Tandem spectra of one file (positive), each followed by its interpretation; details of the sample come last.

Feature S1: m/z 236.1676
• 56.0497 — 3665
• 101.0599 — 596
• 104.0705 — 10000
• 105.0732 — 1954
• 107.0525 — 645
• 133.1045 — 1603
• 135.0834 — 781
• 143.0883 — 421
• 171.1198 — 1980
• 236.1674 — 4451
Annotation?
Ranked ion formulas (unconfirmed): C11H26NO2S+, score 0.86. Top candidate: [M+H]+ of C11H25NO2S. Assuming C11H26NO2S+: fragment formulas: 171.1198 C10H19S+, 143.0883 C8H15S+, 135.0834 C6H15OS+, 133.1045 C7H17S+, 107.0525 C4H11OS+, 104.0705 C4H10NO2+, 101.0599 C5H9O2+, 56.0497 C3H6N+. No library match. Elutes at 285 s.

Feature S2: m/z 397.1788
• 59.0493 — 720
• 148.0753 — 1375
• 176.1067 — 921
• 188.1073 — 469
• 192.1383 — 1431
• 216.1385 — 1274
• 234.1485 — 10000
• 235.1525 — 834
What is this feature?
Tentative composition C19H29N2O5S+. Estimated probability 0.56. Elutes at 286 s.
Peak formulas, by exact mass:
  m/z 234.1485 C14H20NO2+ loss of C5H9NO3S
  m/z 216.1385 C14H18NO+ loss of C5H11NO4S
  m/z 192.1383 C12H18NO+
  m/z 188.1073 C12H14NO+
  m/z 176.1067 C11H14NO+
  m/z 148.0753 C9H10NO+
  m/z 59.0493 C3H7O+

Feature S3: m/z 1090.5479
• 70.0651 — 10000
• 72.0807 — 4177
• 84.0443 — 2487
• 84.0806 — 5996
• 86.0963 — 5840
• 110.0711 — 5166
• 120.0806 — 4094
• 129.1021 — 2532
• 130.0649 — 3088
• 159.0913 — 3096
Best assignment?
Low-mass fragments fit 159.0913 C10H11N2+, 130.0649 C9H8N+, 129.1021 C6H13N2O+, 120.0806 C8H10N+, 110.0711 C5H8N3+, 86.0963 C5H12N+, 84.0806 C5H10N+, 84.0443 C4H6NO+, 72.0807 C4H10N+, 70.0651 C4H8N+. Often a marker: 159.0913 (tryptophan immonium), 130.0649 (indole methylene), 120.0806 (phenylalanine immonium); isomers are possible. No confident formula. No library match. Elutes at 289 s.

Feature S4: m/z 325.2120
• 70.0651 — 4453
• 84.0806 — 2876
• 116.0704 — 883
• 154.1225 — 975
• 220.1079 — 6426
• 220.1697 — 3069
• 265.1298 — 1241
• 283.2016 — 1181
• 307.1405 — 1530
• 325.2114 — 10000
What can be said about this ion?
Tentative composition C17H29N2O4+. This scan alone may not settle the call. Estimated probability 0.87. Elutes at 285 s.
Peak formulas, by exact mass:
  m/z 325.2114 C17H29N2O4+ precursor
  m/z 283.2016 C15H27N2O3+ loss of C2H2O
  m/z 265.1298 C14H19NO4+•
  m/z 220.1697 C14H22NO+ loss of C3H7NO3
  m/z 154.1225 C9H16NO+ loss of C8H13NO3
  m/z 116.0704 C5H10NO2+
  m/z 84.0806 C5H10N+
  m/z 70.0651 C4H8N+

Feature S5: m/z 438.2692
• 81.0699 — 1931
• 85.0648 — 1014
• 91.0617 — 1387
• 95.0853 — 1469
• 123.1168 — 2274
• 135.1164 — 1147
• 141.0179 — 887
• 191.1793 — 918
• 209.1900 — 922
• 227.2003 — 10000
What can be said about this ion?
Ranked ion formulas (unconfirmed): C20H40NO9+, score 0.84. Top candidate: [M+NH4]+ of C20H36O9. Assuming C20H40NO9+: fragment formulas: 227.2003 C14H27O2+, 209.1900 C14H25O+, 191.1793 C14H23+, 141.0179 C6H5O4+, 135.1164 C10H15+, 123.1168 C9H15+, 95.0853 C7H11+, 85.0648 C5H9O+, 81.0699 C6H9+. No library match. Elutes at 289 s.

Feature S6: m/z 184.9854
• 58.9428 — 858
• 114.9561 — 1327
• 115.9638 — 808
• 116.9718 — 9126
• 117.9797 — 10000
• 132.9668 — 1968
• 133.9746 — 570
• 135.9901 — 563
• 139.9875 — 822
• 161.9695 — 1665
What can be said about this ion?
Likely inorganic or metal-containing ion. Estimated probability 0.80. Elutes at 290 s.

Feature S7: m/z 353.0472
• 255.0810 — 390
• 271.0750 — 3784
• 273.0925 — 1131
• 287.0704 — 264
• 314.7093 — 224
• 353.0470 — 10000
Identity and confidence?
Tentative composition C19H13O5S+. Estimated probability 0.62. Elutes at 287 s.
Chance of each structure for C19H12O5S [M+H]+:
  2-(3-oxoxanthen-9-yl)benzenesulfonic acid, O=c1ccc2c(-c3ccccc3S(=O)(=O)O)c3ccccc3oc-2c1 (13%)
  O=S1(=O)OC2(c3ccccc3Oc3cc(O)ccc32)c2ccccc21 (in silico) (11%)
  other (76%)
Peak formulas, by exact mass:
  m/z 353.0470 C19H13O5S+ precursor
  m/z 287.0704 C19H11O3+ loss of H2O2S
  m/z 271.0750 C19H11O2+ loss of H2O3S
  m/z 255.0810 C19H11O+ loss of H2O4S

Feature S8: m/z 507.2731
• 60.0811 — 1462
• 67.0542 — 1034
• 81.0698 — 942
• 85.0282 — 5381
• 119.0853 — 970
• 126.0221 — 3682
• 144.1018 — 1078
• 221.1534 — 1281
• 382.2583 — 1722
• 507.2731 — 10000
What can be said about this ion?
Ion C23H43N2O8S+, likely [M+H]+ of C23H42N2O8S; structure open. Estimated probability 0.75. Elutes at 288 s.
Chance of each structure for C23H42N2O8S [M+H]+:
  C[N+](C)(C)CC(CC(=O)[O-])OC(=O)CCCCCCCC=CCCCC(=O)NCCS(=O)(=O)O (in silico) (11%)
  other (89%)
Peak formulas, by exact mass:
  m/z 507.2731 C23H43N2O8S+ precursor
  m/z 382.2583 C21H36NO5+ loss of C2H7NO3S
  m/z 221.1534 C14H21O2+
  m/z 144.1018 C7H14NO2+
  m/z 126.0221 C2H8NO3S+
  m/z 119.0853 C9H11+
  m/z 85.0282 C4H5O2+
  m/z 81.0698 C6H9+
  m/z 67.0542 C5H7+
  m/z 60.0811 C3H10N+

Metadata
Source: Mus musculus
Acquired on: Q Exactive
Study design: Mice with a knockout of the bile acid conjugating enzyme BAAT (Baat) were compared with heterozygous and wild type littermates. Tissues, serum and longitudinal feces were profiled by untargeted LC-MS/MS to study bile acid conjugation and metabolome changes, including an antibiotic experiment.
Extract: 70% methanol
Genotype: wild type
Material: gallbladder
Dataset: BAAT knockout mouse metabolome
